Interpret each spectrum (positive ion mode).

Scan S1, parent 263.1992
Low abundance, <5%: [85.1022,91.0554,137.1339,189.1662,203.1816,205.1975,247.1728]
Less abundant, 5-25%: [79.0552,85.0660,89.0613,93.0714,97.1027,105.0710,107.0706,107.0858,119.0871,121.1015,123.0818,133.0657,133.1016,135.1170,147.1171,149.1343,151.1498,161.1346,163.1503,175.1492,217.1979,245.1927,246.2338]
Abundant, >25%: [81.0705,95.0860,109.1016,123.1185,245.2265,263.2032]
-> Fragments with one fitting formula: 147.1171 C11H15+, 135.1170 C10H15+, 133.1016 C10H13+, 121.1015 C9H13+, 109.1016 C8H13+, 107.0858 C8H11+, 95.0860 C7H11+, 81.0705 C6H9+. Formula: undetermined. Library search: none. It comes off at 318 s.

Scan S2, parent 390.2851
Low abundance, <5%: [81.0705 [C6H9+],95.0859 [C7H11+],109.1016,119.0859,121.1013,123.1185,125.1326,133.1012,135.1169,147.1170,149.1325,161.1347,165.1273,175.1480,179.1433,189.1636,246.2295,264.2400,281.2470]
Less abundant, 5-25%: [83.0860 [C6H11+],97.1017 [C7H13+],111.1171 [C8H15+],150.0268,167.0339 [C8H7O4+],245.2263 [C18H29+],263.2366 [C18H31O+]]
Abundant, >25%: [149.0233 [C8H5O3+]]
-> Ion formula probably C20H40NO6+. Another ion of the same compound would help confirm this. It comes off at 322 s.

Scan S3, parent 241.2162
Low abundance, <5%: [79.0554 [C6H7+],97.0661 [C6H9O+],111.0817 [C7H11O+],123.0818,125.0971 [C8H13O+],127.1130 [C8H15O+],142.1602,151.1495 [C11H19+],165.1654,185.0977,206.2015,223.2077]
Less abundant, 5-25%: [83.0861 [C6H11+],85.0662,93.0713,96.0899,97.1027,99.0819,107.0860 [C8H11+],110.1060,111.1183,113.0976,121.1013 [C9H13+],123.1170 [C9H15+],135.1186,137.1343,149.1326,163.1503,186.2231,200.2041,205.1981]
Abundant, >25%: [81.0705 [C6H9+],85.1017 [C6H13+],95.0860 [C7H11+],109.1015 [C8H13+],241.2159 [precursor]]
-> C15H29O2+; most likely C15H28O2 as [M+H]+. No structure assigned. It comes off at 318 s.

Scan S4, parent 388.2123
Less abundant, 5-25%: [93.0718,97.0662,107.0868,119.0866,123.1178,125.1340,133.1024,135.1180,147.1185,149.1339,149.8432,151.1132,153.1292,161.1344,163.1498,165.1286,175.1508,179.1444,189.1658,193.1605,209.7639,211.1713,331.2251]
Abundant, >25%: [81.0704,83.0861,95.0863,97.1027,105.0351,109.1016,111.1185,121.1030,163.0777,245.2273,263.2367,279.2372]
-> Ion formula C22H30NO5+; adduct and structure open. This scan alone may not settle the call. It comes off at 319 s.

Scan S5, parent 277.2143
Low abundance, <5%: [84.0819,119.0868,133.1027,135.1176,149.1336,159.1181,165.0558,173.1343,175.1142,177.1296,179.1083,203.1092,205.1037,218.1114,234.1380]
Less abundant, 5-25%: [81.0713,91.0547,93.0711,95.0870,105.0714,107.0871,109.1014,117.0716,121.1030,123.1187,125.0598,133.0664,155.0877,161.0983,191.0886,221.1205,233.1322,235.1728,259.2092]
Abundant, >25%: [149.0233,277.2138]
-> Ion formula C16H30NaO2+; adduct and structure open. Another ion of the same compound would help confirm this. It comes off at 317 s.

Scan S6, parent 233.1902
Low abundance, <5%: [81.0704 [C6H9+],95.0862 [C7H11+],121.1014 [C9H13+],133.0665,133.1012 [C10H13+],161.0962 [C11H13O+],179.1063,218.1621]
Less abundant, 5-25%: [217.1585 [C15H21O+]]
Abundant, >25%: [233.1897 [precursor]]
-> C16H25O+; most likely C16H24O as [M+H]+. No structure assigned. It comes off at 320 s.
Structure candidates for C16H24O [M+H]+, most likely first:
- 1-(3,5-ditert-butylphenyl)ethanone, CC(=O)c1cc(C(C)(C)C)cc(C(C)(C)C)c1, p=11%
- p-Octylacetophenone, CCCCCCCCc1ccc(C(C)=O)cc1, p=4%
- something else, p=85%

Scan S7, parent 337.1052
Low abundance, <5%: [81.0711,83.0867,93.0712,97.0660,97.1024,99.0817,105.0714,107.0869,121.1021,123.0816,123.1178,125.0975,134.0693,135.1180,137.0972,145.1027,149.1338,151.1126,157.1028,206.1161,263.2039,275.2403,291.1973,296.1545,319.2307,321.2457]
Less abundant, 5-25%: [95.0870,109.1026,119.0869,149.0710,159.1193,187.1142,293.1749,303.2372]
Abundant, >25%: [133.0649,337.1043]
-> Ion formula probably C18H18NaO5+. It comes off at 319 s.

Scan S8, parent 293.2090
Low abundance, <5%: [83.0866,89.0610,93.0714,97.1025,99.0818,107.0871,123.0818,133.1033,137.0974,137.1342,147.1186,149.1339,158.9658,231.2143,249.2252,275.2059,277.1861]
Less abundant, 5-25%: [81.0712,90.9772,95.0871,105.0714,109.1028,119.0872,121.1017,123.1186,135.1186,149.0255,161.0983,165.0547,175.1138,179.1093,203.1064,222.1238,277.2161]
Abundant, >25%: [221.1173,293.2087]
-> Ion formula probably C16H30NaO3+. Another ion of the same compound would help confirm this. It comes off at 318 s.

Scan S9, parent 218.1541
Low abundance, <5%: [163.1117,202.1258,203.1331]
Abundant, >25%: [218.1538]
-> Ion formula probably C14H20NO+. It comes off at 321 s.

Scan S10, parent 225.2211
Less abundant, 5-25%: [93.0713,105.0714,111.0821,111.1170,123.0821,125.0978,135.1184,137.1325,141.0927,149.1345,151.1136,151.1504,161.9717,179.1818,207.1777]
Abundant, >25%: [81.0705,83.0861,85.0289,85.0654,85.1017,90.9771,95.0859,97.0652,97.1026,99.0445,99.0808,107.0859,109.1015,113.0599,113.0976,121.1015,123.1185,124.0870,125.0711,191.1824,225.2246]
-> C15H29O+; most likely C15H28O as [M+H]+. No structure assigned. It comes off at 317 s.

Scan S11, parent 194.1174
Low abundance, <5%: [85.0660,93.0715,95.0506,97.0663,97.1026,105.0711,107.0508,109.0659,111.0820,111.1178,123.1185,125.0978,133.0873,135.0819,135.1187,136.0476,139.1128,149.1344,167.1448]
Less abundant, 5-25%: [81.0705 [C6H9+],83.0869,89.0602,95.0860 [C7H11+],107.0859 [C8H11+],109.1015 [C8H13+],113.9639,121.1028,131.9743,146.0965 [C10H12N+],174.1278,177.1638]
Abundant, >25%: [135.0441 [C8H7O2+],194.1175 [precursor]]
-> C11H16NO2+; most likely C11H15NO2 as [M+H]+. No structure assigned. It comes off at 318 s.

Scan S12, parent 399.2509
Low abundance, <5%: [85.1022,89.0608,101.0612,111.0453 [C6H7O2+],120.0908,129.0558,172.1355,243.1024,284.2633,331.2266,355.1948]
Less abundant, 5-25%: [83.0861 [C6H11+],98.9857,125.0014,143.0107 [C2H8O5P+],200.0793,271.1582,300.1646]
Abundant, >25%: [101.0965 [C6H13O+ (*CCOCCCC)],119.0858 [C9H11+],199.0729 [C6H16O5P+],299.1614]
-> Likely Tri(butoxyethyl)phosphate, CCCCOCCOP(=O)(OCCOCCCC)OCCOCCCC (C18H39O7P, [M+H]+). Class: Organic phosphoric acids and derivatives. It comes off at 320 s.
Structure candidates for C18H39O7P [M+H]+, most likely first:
- Tri(butoxyethyl)phosphate, CCCCOCCOP(=O)(OCCOCCCC)OCCOCCCC, p=87%
- something else, p=13%

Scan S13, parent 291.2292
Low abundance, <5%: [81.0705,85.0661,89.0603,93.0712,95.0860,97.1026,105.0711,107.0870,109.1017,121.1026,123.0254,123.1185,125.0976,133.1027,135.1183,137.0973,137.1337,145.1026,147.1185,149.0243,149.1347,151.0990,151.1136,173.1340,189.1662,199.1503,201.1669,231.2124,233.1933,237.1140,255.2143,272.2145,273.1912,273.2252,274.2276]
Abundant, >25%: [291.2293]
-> Ion formula probably C17H32NaO2+. Another ion of the same compound would help confirm this. It comes off at 323 s.

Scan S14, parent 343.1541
Low abundance, <5%: [81.0712,95.0860,109.1029,123.1186]
Less abundant, 5-25%: [106.0384,164.0786]
Abundant, >25%: [105.0338 [C7H5O+],163.0752 [C10H11O2+]]
-> Tentatively Di(propylene glycol) dibenzoate, CC(COCC(C)OC(=O)c1ccccc1)OC(=O)c1ccccc1 (C20H22O5, [M+H]+). Class: Benzene and substituted derivatives. It comes off at 322 s.
Structure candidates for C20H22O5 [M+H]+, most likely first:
- Di(propylene glycol) dibenzoate, CC(COCC(C)OC(=O)c1ccccc1)OC(=O)c1ccccc1, p=61%
- 2-(2-benzoyloxypropoxy)propyl benzoate, CC(COC(=O)c1ccccc1)OCC(C)OC(=O)c1ccccc1, p=11%
- 3-(3-benzoyloxypropoxy)propyl benzoate, O=C(OCCCOCCCOC(=O)c1ccccc1)c1ccccc1, p=10%
- 2-(1-benzoyloxypropan-2-yloxy)propyl benzoate, CC(COC(=O)c1ccccc1)OC(C)COC(=O)c1ccccc1, p=9%
- something else, p=9%

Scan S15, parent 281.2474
Less abundant, 5-25%: [85.1026,93.0703 [C7H9+],97.0653 [C6H9O+],105.0702 [C8H9+],107.0859 [C8H11+],111.0820,119.0872,121.1014 [C9H13+],123.0809 [C8H11O+],125.1328 [C9H17+],135.1186,137.0964 [C9H13O+],137.1324 [C10H17+],149.1325 [C11H17+],151.1137,163.1484 [C12H19+],165.1274 [C11H17O+],175.1482,179.1455,189.1637,221.2298,246.2303,264.2447]
Abundant, >25%: [81.0705 [C6H9+],83.0861 [C6H11+],95.0860 [C7H11+],97.1016 [C7H13+],109.1015 [C8H13+],111.1171 [C8H15+],123.1170 [C9H15+],133.1012 [C10H13+],147.1168 [C11H15+],161.1325,242.2840,245.2262 [C18H29+],263.2366]
-> Ion formula C18H33O2+; adduct and structure open. Class: Fatty Acyls. It comes off at 321 s.

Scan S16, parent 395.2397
Low abundance, <5%: [89.0604 [C4H9O2+],95.0870,107.0868,109.1027,121.1026,123.1181 [C9H15+],133.0874,135.0820,304.2380,349.1952,379.3172]
Less abundant, 5-25%: [119.0857 [C9H11+],303.2288,350.2380]
Abundant, >25%: [349.2346 [C19H34NaO4+],395.2397 [precursor]]
-> Ion formula probably C20H36NaO6+. This scan alone may not settle the call. It comes off at 321 s.

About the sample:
Species named by the depositors: Bike
Acquired on: Q Exactive
Preparation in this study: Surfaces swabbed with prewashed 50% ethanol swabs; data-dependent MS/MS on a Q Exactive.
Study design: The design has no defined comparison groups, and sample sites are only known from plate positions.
Extract: 50% ethanol swab
Material: swab of bike, helmet or lock surface
Setting: bike and helmet surfaces
Title: Wide MS Course Human Habitat Group 1
